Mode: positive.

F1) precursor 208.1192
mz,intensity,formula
56.050,46,C3H6N+
70.066,34,C4H8N+
73.065,88,C4H9O+
83.061,73,C4H7N2+
95.061,41,C5H7N2+
97.076,50,C5H9N2+
109.076,37,C6H9N2+ loss of C3H5N3O
110.072,42,C5H8N3+ loss of C4H6N2O
112.087,34,C5H10N3+ loss of C4H4N2O
115.964,89,
117.960,38,
122.071,50,C6H8N3+ loss of C3H6N2O
124.087,65,C6H10N3+ loss of C3H4N2O
136.087,35,C7H10N3+ loss of C2H4N2O
137.082,34,C6H9N4+ loss of C3H5NO
148.087,68,C8H10N3+ loss of CH4N2O
149.082,31,C7H9N4+ loss of C2H5NO
163.098,72,C8H11N4+ loss of CH3NO
165.113,100,C8H13N4+ loss of HNCO
166.109,42,C7H12N5+ loss of C2H2O
206.140,34,
208.119,31,C9H14N5O+ precursor
Annotation: Ion formula probably C9H14N5O+. Another ion of the same compound would help confirm this. Estimated probability 0.89. Retention 4.5 min.

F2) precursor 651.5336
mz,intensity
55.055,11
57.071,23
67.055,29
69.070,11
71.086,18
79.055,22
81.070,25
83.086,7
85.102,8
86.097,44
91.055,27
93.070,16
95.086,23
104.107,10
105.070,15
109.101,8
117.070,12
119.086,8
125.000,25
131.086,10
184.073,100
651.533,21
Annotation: Low-mass fragments fit 131.086 C10H11+, 119.086 C9H11+, 117.070 C9H9+, 109.101 C8H13+, 105.070 C8H9+, 104.107 C5H14NO+, 95.086 C7H11+, 93.070 C7H9+, 91.055 C7H7+, 86.097 C5H12N+, 85.102 C6H13+, 83.086 C6H11+, 81.070 C6H9+, 79.055 C6H7+, 71.086 C5H11+, 69.070 C5H9+, 67.055 C5H7+, 57.071 C4H9+, 55.055 C4H7+. Tentative formulas, best first: C35H75N2O6S+, score 0.13. Retention 5.7 min.

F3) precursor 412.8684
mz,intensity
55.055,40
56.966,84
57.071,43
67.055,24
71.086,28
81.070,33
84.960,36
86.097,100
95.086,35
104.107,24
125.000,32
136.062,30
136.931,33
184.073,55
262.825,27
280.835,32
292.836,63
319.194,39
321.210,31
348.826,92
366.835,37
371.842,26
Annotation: Low-mass fragments fit 104.107 C5H14NO+, 95.086 C7H11+, 86.097 C5H12N+, 81.070 C6H9+, 71.086 C5H11+, 67.055 C5H7+, 57.071 C4H9+, 55.055 C4H7+. Retention 5.9 min.

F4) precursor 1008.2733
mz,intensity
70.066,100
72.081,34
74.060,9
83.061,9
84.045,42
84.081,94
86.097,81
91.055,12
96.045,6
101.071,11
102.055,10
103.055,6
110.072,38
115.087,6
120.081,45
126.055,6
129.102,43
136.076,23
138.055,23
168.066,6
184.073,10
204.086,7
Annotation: Low-mass fragments fit 120.081 C8H10N+, 115.087 C5H11N2O+, 110.072 C5H8N3+, 103.055 C8H7+, 102.055 C4H8NO2+, 101.071 C4H9N2O+, 96.045 C5H6NO+, 91.055 C7H7+, 86.097 C5H12N+, 84.081 C5H10N+, 84.045 C4H6NO+, 83.061 C4H7N2+, 74.060 C3H8NO+, 72.081 C4H10N+, 70.066 C4H8N+. Retention 5.9 min.

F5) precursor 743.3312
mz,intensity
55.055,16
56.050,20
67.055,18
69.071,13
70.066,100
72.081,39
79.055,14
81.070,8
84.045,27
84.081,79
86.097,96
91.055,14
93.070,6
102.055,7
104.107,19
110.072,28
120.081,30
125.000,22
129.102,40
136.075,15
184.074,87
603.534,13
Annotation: Low-mass fragments fit 120.081 C8H10N+, 110.072 C5H8N3+, 104.107 C5H14NO+, 102.055 C4H8NO2+, 93.070 C7H9+, 91.055 C7H7+, 86.097 C5H12N+, 84.081 C5H10N+, 84.045 C4H6NO+, 81.070 C6H9+, 79.055 C6H7+, 72.081 C4H10N+, 70.066 C4H8N+, 69.071 C5H9+, 67.055 C5H7+, 56.050 C3H6N+, 55.055 C4H7+. Retention 5.9 min.

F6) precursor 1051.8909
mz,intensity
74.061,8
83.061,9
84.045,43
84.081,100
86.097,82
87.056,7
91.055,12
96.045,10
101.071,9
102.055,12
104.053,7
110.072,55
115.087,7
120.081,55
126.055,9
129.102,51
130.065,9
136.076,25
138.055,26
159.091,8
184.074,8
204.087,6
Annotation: Low-mass fragments fit 130.065 C9H8N+, 120.081 C8H10N+, 115.087 C5H11N2O+, 110.072 C5H8N3+, 102.055 C4H8NO2+, 101.071 C4H9N2O+, 96.045 C5H6NO+, 91.055 C7H7+, 87.056 C3H7N2O+, 86.097 C5H12N+, 84.081 C5H10N+, 84.045 C4H6NO+, 83.061 C4H7N2+, 74.061 C3H8NO+. Retention 5.9 min.

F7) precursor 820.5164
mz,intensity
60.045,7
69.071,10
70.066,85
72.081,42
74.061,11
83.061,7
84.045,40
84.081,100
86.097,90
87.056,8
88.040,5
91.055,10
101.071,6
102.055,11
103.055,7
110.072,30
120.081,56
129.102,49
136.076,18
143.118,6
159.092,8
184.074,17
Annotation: Low-mass fragments fit 159.092 C10H11N2+, 120.081 C8H10N+, 110.072 C5H8N3+, 103.055 C8H7+, 102.055 C4H8NO2+, 101.071 C4H9N2O+, 91.055 C7H7+, 88.040 C3H6NO2+, 87.056 C3H7N2O+, 86.097 C5H12N+, 84.081 C5H10N+, 84.045 C4H6NO+, 83.061 C4H7N2+, 74.061 C3H8NO+, 72.081 C4H10N+, 70.066 C4H8N+, 69.071 C5H9+, 60.045 C2H6NO+. Retention 6.0 min.

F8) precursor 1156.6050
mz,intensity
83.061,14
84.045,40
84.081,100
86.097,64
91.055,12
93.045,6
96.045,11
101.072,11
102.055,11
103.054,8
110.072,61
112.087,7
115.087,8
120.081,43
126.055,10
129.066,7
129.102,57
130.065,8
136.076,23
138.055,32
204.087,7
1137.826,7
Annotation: Low-mass fragments fit 130.065 C9H8N+, 129.066 C5H9N2O2+, 126.055 C6H8NO2+, 120.081 C8H10N+, 115.087 C5H11N2O+, 112.087 C5H10N3+, 110.072 C5H8N3+, 103.054 C8H7+, 102.055 C4H8NO2+, 101.072 C4H9N2O+, 96.045 C5H6NO+, 93.045 C5H5N2+, 91.055 C7H7+, 86.097 C5H12N+, 84.081 C5H10N+, 84.045 C4H6NO+, 83.061 C4H7N2+. Retention 6.0 min.

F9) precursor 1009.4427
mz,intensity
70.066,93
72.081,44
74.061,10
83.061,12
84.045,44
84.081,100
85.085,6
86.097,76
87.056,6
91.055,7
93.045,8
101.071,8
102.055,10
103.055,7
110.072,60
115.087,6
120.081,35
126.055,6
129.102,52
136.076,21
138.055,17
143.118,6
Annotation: Low-mass fragments fit 120.081 C8H10N+, 115.087 C5H11N2O+, 110.072 C5H8N3+, 103.055 C8H7+, 102.055 C4H8NO2+, 101.071 C4H9N2O+, 93.045 C5H5N2+, 91.055 C7H7+, 87.056 C3H7N2O+, 86.097 C5H12N+, 84.081 C5H10N+, 84.045 C4H6NO+, 83.061 C4H7N2+, 74.061 C3H8NO+, 72.081 C4H10N+, 70.066 C4H8N+. Retention 6.0 min.

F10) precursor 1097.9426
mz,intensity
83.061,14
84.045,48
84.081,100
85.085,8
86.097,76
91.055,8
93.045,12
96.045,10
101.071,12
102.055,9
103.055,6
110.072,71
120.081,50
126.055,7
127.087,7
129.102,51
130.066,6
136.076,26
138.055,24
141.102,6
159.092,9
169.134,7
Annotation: Low-mass fragments fit 159.092 C10H11N2+, 130.066 C9H8N+, 120.081 C8H10N+, 110.072 C5H8N3+, 103.055 C8H7+, 102.055 C4H8NO2+, 101.071 C4H9N2O+, 96.045 C5H6NO+, 93.045 C5H5N2+, 91.055 C7H7+, 86.097 C5H12N+, 84.081 C5H10N+, 84.045 C4H6NO+, 83.061 C4H7N2+. Retention 6.0 min.

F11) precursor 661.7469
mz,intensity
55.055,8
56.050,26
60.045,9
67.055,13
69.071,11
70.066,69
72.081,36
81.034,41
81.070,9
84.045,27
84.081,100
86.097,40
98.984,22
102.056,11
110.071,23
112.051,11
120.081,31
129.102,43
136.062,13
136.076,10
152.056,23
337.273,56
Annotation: Low-mass fragments fit 120.081 C8H10N+, 112.051 C4H6N3O+, 110.071 C5H8N3+, 102.056 C4H8NO2+, 86.097 C5H12N+, 84.081 C5H10N+, 84.045 C4H6NO+, 81.070 C6H9+, 81.034 C5H5O+, 72.081 C4H10N+, 70.066 C4H8N+, 69.071 C5H9+, 67.055 C5H7+, 60.045 C2H6NO+, 56.050 C3H6N+, 55.055 C4H7+. Retention 6.1 min.

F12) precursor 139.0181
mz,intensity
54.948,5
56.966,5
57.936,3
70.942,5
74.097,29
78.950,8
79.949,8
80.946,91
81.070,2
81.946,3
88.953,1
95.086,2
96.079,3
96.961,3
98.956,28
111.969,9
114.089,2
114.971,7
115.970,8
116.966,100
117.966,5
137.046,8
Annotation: Likely inorganic or metal-containing ion. Estimated probability 0.80. Retention 7.5 min.

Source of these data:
Instrument: Q Exactive
Method: C8 column, positive mode, Q Exactive
Run type: pooled QC
Data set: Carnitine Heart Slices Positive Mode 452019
